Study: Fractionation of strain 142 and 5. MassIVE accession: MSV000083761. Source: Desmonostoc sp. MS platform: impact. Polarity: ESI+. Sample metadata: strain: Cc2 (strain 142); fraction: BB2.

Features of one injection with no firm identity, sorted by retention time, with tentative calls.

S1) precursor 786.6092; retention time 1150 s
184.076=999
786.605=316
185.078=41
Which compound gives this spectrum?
Composition C44H85NO8P+; not identified further. Class: Glycerophospholipids.

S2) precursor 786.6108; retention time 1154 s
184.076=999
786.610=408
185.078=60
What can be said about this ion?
Composition C44H85NO8P+; not identified further. Class: Glycerophospholipids.

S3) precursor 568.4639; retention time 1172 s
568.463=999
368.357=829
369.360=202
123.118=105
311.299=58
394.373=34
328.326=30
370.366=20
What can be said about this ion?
Ion C33H62NO6+, likely [M+H]+ of C33H61NO6; structure open.
Candidates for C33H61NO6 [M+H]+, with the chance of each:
22% CCCCCCCCCCCCCCCCCC(=O)OCCN1C(C)(C)CC(OC(=O)CCC(=O)O)CC1(C)C (in silico)
78% none of these
Peaks:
m/z 123.118 C9H15+
m/z 311.299 C20H39O2+
m/z 368.357 C23H46NO2+
m/z 394.373 C25H48NO2+
m/z 568.463 C33H62NO6+ (precursor)

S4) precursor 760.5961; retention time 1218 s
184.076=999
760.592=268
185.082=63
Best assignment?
Likely the lipid PC 34:1 (C42H82NO8P, [M+H]+). This scan alone may not settle the call.
Peaks:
m/z 185.082 C9H13O4+
m/z 760.592 C42H83NO8P+ (precursor)

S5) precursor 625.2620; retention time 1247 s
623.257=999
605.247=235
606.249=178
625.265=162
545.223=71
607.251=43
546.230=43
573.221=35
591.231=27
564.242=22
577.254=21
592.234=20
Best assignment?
Formula candidates: C34H41O11+ 0.48. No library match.

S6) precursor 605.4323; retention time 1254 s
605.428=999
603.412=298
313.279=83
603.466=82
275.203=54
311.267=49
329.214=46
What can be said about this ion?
Ion formula probably C30H62NaO10+. This scan alone may not settle the call.

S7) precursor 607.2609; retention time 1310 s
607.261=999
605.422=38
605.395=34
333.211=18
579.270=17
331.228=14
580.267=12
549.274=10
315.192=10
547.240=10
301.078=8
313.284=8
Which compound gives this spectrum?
Losses from the precursor: CO to 579.270, C2H4O2 to 547.240. No formula scored well. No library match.

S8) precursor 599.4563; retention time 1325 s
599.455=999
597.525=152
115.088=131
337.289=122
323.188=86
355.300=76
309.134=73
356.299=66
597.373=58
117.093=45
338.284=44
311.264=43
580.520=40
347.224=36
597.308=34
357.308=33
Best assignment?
Ion formula probably C32H64NaO8+. This ion alone may not settle the call.

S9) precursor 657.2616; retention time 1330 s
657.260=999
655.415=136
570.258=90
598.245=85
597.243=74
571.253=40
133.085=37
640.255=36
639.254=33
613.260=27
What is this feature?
Losses from the precursor: H2O to 639.254, C2H4O2 to 597.243. No formula scored well. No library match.

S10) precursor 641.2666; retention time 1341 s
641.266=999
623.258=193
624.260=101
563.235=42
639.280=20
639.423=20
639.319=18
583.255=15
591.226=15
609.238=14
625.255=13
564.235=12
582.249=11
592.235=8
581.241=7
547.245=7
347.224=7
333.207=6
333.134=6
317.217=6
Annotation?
Ion C35H37N4O8+, likely [M+H]+ of C35H36N4O8; structure open. This scan alone may not settle the call.
Peaks:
m/z 563.235 C33H31N4O5+
m/z 564.235 C30H34N3O8+
m/z 583.255 C33H35N4O6+
m/z 591.226 C34H31N4O6+
m/z 609.238 C34H33N4O7+
m/z 623.258 C35H35N4O7+
m/z 641.266 C35H37N4O8+ (precursor)

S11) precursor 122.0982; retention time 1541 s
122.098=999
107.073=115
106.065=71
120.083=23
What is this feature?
[M+H]+ of C8H11N; best candidate, uncertain: N,N-Dimethylaniline, CN(C)c1ccccc1. Class: Pyridines and derivatives. This scan alone may not settle the call.
Candidates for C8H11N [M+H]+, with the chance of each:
53% N,N-Dimethylaniline, CN(C)c1ccccc1
4% 2,4,6-Trimethylpyridine, Cc1cc(C)nc(C)c1
43% none of these
Peaks:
m/z 106.065 C7H8N+
m/z 122.098 C8H12N+ (precursor)

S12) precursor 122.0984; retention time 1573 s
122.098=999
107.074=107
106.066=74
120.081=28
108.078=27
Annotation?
Tentatively N,N-Dimethylaniline, CN(C)c1ccccc1 or a related isomer (C8H11N, [M+H]+). Class: Pyridines and derivatives.
Candidates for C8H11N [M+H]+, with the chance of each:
38% N,N-Dimethylaniline, CN(C)c1ccccc1
5% 2,4,6-Trimethylpyridine, Cc1cc(C)nc(C)c1
57% none of these
Peaks:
m/z 106.066 C7H8N+
m/z 122.098 C8H12N+ (precursor)

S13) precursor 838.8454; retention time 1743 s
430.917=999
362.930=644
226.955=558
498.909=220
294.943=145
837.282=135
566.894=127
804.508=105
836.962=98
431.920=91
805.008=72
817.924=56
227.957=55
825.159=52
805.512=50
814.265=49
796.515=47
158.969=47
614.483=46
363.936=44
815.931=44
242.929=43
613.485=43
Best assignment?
Likely salt cluster ion: C12H12O24Na13+.

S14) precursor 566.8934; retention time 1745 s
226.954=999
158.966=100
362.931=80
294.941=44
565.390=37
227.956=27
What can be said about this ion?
Likely inorganic or metal-containing ion.

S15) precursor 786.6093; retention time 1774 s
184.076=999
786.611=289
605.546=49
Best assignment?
Ion formula probably C44H85NO8P+. Class: Glycerophospholipids. This scan alone may not settle the call.

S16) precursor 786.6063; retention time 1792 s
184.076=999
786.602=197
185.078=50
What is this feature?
Ion formula probably C44H85NO8P+. Class: Glycerophospholipids. This scan alone may not settle the call.
